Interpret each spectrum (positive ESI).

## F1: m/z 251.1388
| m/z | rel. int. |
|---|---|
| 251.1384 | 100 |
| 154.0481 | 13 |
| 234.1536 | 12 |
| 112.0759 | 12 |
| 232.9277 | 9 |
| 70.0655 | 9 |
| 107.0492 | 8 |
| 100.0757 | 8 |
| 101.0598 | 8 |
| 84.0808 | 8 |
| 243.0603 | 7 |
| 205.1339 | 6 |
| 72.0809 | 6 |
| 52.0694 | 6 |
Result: Ion formula probably C13H19N2O3+. tR 41 s.
Annotated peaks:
- 251.1384: precursor
- 205.1339: C12H17N2O+ loss of CH2O2
- 112.0759: C6H10NO+ loss of C7H9NO2
- 107.0492: C7H7O+ loss of C6H12N2O2
- 101.0598: C5H9O2+ loss of C8H10N2O
- 100.0757: C5H10NO+ loss of C8H9NO2
- 84.0808: C5H10N+ loss of C8H9NO3
- 72.0809: C4H10N+ loss of C9H9NO3
- 70.0655: C4H8N+ loss of C9H11NO3

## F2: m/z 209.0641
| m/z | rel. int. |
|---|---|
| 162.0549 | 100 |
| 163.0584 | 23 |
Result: Ion C10H10NO4+, likely [M+H]+ of C10H9NO4; structure open. What was isolated is the M+1 isotope of that ion. tR 89 s.

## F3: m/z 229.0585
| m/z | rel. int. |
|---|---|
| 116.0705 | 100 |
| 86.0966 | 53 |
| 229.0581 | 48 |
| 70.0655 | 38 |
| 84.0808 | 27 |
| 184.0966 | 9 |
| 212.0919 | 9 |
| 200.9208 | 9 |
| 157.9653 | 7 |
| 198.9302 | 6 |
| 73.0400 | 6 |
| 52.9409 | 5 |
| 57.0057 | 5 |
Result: Small ions: 116.0705 C5H10NO2+, 73.0400 C2H5N2O+, 70.0655 C4H8N+. Ranked ion formulas (unconfirmed): C5H14N2O6P+ 0.36. tR 69 s.

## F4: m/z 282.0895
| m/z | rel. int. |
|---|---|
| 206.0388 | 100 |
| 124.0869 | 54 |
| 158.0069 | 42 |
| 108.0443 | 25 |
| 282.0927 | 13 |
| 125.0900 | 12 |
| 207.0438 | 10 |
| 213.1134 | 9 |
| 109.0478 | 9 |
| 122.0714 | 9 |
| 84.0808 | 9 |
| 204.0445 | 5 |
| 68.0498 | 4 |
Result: Small ions: 124.0869 C6H10N3+, 108.0443 C6H6NO+, 84.0808 C5H10N+. tR 144 s.

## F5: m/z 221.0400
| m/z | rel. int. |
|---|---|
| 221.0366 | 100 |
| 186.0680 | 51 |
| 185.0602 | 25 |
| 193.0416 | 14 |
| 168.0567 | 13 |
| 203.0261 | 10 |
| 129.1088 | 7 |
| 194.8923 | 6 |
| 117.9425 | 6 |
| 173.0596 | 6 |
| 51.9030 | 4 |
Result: Probably not a sample metabolite as such: calcium adduct ion, CaC11H14Cl+. tR 81 s.

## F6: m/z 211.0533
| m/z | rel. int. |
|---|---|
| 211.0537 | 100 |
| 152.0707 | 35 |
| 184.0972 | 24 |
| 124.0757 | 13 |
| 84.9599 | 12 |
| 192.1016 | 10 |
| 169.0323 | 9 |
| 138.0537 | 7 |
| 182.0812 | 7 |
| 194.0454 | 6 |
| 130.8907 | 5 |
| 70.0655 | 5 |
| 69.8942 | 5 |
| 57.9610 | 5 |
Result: Small ions: 152.0707 C8H10NO2+, 124.0757 C7H10NO+, 70.0655 C4H8N+. tR 62 s.

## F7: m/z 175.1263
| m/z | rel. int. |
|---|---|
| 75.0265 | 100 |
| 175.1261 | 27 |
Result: Ion formula probably C8H19N2S+. tR 61 s.
Annotated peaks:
- 175.1261: precursor
- 75.0265: C3H7S+ loss of C5H12N2

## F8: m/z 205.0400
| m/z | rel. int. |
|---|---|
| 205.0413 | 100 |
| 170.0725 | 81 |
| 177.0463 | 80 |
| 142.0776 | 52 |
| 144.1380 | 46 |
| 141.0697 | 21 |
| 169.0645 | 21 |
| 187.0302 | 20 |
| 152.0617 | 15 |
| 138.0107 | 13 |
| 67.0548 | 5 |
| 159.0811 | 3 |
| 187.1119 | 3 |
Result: Ion C12H10ClO+, likely [M+H]+ of C12H9ClO; structure open. tR 116 s.
Annotated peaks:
- 205.0413: precursor
- 187.0302: C12H8Cl+ loss of H2O
- 177.0463: C11H10Cl+ loss of CO
- 170.0725: C12H10O+•
- 169.0645: C12H9O+ loss of HCl
- 152.0617: C12H8+•
- 142.0776: C11H10+•
- 141.0697: C11H9+ loss of CHClO
- 67.0548: C5H7+ loss of C7H3ClO
Ranked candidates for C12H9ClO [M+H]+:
- Oc1ccc(-c2ccc(Cl)cc2)cc1, p=0.06
- 2-chloro-4-phenylphenol, Oc1ccc(-c2ccccc2)cc1Cl, p=0.04
- none of these, p=0.90

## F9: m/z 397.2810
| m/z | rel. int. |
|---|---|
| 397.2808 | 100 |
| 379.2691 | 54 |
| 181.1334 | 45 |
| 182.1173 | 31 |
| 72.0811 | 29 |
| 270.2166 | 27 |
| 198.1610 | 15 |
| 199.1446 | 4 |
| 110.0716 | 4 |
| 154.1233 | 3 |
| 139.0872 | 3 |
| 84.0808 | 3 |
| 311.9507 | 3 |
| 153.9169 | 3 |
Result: Ion formula probably C20H37N4O4+. tR 118 s.
Annotated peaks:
- 397.2808: precursor
- 379.2691: C20H35N4O3+ loss of H2O
- 270.2166: C14H28N3O2+ loss of C6H9NO2
- 199.1446: C10H19N2O2+ loss of C10H18N2O2
- 182.1173: C10H16NO2+
- 181.1334: C10H17N2O+
- 154.1233: C9H16NO+
- 139.0872: C7H11N2O+
- 110.0716: C5H8N3+
- 84.0808: C5H10N+
- 72.0811: C4H10N+

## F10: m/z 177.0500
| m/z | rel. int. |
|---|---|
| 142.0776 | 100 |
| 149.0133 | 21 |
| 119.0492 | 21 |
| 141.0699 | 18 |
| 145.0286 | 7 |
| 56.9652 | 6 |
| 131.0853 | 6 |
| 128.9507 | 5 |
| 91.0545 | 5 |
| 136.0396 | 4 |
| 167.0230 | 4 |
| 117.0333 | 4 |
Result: Unknown. tR 119 s.

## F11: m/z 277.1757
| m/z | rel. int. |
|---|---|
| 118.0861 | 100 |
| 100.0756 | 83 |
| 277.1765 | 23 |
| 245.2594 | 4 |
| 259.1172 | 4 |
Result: Ion formula probably C12H25N2O5+. Class: Carboxylic acids and derivatives. tR 44 s.
Annotated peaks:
- 277.1765: precursor
- 118.0861: C5H12NO2+ loss of C7H13NO3
- 100.0756: C5H10NO+ loss of C7H15NO4
Ranked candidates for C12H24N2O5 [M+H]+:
- CCC(NC(=O)CCN(CCO)CCO)C(=O)OC, p=0.12
- 6-[[2-[bis(2-hydroxyethyl)amino]acetyl]amino]hexanoic acid, O=C(O)CCCCCNC(=O)CN(CCO)CCO, p=0.04
- none of these, p=0.84

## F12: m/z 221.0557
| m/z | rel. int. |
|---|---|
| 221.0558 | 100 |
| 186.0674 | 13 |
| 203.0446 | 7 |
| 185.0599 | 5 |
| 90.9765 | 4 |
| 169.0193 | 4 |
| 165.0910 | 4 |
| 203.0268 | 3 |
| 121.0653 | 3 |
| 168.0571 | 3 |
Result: Mass differences fit H2O to 203.0446. Small ions: 121.0653 C8H9O+. tR 91 s.

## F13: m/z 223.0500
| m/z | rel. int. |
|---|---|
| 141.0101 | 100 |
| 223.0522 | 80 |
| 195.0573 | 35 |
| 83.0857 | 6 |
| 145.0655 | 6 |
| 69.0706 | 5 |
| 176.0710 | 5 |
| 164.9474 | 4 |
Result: Ion C12H12ClO2+, likely [M+H]+ of C12H11ClO2; structure open. tR 132 s.
Annotated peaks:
- 223.0522: precursor
- 195.0573: C11H12ClO+ loss of CO
- 145.0655: C10H9O+ loss of C2H3ClO
- 141.0101: C7H6ClO+ loss of C5H6O
- 69.0706: C5H9+ loss of C7H3ClO2
Ranked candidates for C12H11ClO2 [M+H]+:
- 6-chloro-2,2-dimethylchromene-3-carbaldehyde, CC1(C)Oc2ccc(Cl)cc2C=C1C=O, p=0.21
- (2-chlorophenyl)-(5-methylfuran-2-yl)methanol, Cc1ccc(C(O)c2ccccc2Cl)o1, p=0.06
- none of these, p=0.73

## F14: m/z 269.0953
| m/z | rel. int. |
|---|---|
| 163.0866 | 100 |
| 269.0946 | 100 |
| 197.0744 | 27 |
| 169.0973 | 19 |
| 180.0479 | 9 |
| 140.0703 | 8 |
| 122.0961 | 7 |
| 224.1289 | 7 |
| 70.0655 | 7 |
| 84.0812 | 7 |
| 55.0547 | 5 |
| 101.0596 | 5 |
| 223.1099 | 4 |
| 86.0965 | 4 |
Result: Ranked ion formulas (unconfirmed): C12H17N2O3S+ 0.89. Top candidate: [M+H]+ of C12H16N2O3S. Assuming C12H17N2O3S+: fragment formulas: 197.0744 C9H13N2OS+, 180.0479 C9H10NOS+, 169.0973 C8H13N2O2+, 163.0866 C9H11N2O+, 140.0703 C7H10NO2+, 122.0961 C8H12N+, 101.0596 C5H9O2+, 86.0965 C5H12N+, 84.0812 C5H10N+, 70.0655 C4H8N+, 55.0547 C4H7+. tR 42 s.

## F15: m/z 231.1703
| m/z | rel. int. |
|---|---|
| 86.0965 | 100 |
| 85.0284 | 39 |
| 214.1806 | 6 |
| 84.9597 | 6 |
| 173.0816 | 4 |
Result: Ion C11H23N2O3+, likely [M+H]+ of C11H22N2O3; structure open. tR 39 s.
Annotated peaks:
- 86.0965: C5H12N+ loss of C6H11NO3
- 85.0284: C4H5O2+ loss of C7H18N2O
Ranked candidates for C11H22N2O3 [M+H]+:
- H-Ile-Val-OH, CCC(C)C(N)C(=O)NC(C(=O)O)C(C)C, p=0.11
- Leucylvaline, CC(C)CC(N)C(=O)NC(C(=O)O)C(C)C, p=0.05
- none of these, p=0.84

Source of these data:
Source: Mus musculus
Acquired on: Q Exactive
Run details: strain: C57BL/6N; material: stool; latitude and longitude as deposited: 42.06 N, 87.67 W; method: C18 reverse phase, positive mode, Q Exactive; extract: methanol-water (1:1); sleep: sleep deprivation; time: surgery; treatment: BBS (control)
Title: ONR Primary - Stool
Repository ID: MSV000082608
